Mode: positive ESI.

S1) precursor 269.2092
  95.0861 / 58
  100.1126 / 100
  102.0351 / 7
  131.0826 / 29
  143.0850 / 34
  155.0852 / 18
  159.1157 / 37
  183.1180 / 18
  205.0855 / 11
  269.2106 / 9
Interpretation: Formula: undetermined. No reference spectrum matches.

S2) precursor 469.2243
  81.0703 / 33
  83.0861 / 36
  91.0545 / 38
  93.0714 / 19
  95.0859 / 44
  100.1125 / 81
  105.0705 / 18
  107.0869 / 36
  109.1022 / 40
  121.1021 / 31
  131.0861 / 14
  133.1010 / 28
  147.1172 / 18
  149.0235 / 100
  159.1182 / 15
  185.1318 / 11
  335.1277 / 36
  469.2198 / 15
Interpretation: Low-mass fragments fit 159.1182 C12H15+, 147.1172 C11H15+, 133.1010 C10H13+, 131.0861 C10H11+, 121.1021 C9H13+, 109.1022 C8H13+, 105.0705 C8H9+, 100.1125 C6H14N+, 95.0859 C7H11+, 91.0545 C7H7+, 83.0861 C6H11+, 81.0703 C6H9+. Formula: undetermined. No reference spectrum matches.

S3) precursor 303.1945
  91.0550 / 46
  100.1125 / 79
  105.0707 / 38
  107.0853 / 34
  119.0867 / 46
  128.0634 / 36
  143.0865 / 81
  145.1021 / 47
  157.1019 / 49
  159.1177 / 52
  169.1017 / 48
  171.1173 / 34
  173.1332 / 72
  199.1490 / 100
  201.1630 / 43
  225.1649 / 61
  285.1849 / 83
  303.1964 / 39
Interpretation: Ion formula probably C19H27O3+. Estimated probability 0.60.
Chance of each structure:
- Monacolin J, CC1C=C2C=CC(C)C(CCC3CC(O)CC(=O)O3)C2C(O)C1 as [M+H-H2O]+ 0.07
- monacolin J acid, CC1C=C2C=CC(C)C(CCC(O)CC(O)CC(=O)O)C2C(O)C1 as [M+H-2H2O]+ 0.05
- not listed 0.88
Assigned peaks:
- m/z 91.0550 C7H7+
- m/z 105.0707 C8H9+
- m/z 107.0853 C8H11+
- m/z 119.0867 C9H11+
- m/z 128.0634 C10H8+•
- m/z 143.0865 C11H11+
- m/z 145.1021 C11H13+
- m/z 157.1019 C12H13+
- m/z 159.1177 C12H15+
- m/z 169.1017 C13H13+
- m/z 171.1173 C13H15+
- m/z 173.1332 C13H17+
- m/z 199.1490 C15H19+
- m/z 225.1649 C17H21+ (loss of C2H6O3)
- m/z 285.1849 C19H25O2+ (loss of H2O)
- m/z 303.1964 precursor

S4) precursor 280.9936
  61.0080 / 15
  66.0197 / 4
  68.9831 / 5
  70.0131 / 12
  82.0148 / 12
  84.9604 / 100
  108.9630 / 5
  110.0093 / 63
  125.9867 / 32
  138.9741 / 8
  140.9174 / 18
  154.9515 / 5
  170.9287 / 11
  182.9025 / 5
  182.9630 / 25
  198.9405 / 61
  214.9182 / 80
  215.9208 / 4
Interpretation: Reads as inorganic or metal-containing ion. Estimated probability 0.65.

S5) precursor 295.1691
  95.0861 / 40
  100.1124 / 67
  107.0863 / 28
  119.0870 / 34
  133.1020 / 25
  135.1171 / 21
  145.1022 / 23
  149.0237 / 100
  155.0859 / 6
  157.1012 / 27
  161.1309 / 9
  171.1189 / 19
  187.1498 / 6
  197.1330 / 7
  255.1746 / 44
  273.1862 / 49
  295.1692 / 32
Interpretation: Low-mass fragments fit 157.1012 C12H13+, 155.0859 C12H11+, 145.1022 C11H13+, 135.1171 C10H15+, 133.1020 C10H13+, 107.0863 C8H11+, 100.1124 C6H14N+, 95.0861 C7H11+. Formula: undetermined. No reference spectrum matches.

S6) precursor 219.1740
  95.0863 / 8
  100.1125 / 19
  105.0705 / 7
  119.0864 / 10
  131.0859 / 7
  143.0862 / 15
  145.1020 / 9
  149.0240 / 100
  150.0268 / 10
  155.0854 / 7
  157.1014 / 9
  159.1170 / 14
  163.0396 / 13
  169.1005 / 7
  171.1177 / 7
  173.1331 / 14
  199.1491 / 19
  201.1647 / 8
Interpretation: Ion formula probably C15H23O+. Some main peaks are unassigned, so the spectrum may be mixed.

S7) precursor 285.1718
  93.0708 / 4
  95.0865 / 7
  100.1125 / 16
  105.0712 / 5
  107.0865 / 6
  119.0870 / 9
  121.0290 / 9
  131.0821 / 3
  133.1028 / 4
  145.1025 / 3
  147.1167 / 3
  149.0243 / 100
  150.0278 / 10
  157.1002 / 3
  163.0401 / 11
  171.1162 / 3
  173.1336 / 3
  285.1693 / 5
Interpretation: Low-mass fragments fit 107.0865 C8H11+, 105.0712 C8H9+, 100.1125 C6H14N+, 95.0865 C7H11+. Formula: undetermined. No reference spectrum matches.

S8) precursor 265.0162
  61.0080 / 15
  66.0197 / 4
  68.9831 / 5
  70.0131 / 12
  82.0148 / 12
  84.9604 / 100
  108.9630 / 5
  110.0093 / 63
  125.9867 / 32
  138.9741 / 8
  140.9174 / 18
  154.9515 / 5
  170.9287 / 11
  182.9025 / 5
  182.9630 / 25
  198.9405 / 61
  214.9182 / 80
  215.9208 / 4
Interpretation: Reads as inorganic or metal-containing ion. Estimated probability 0.65.
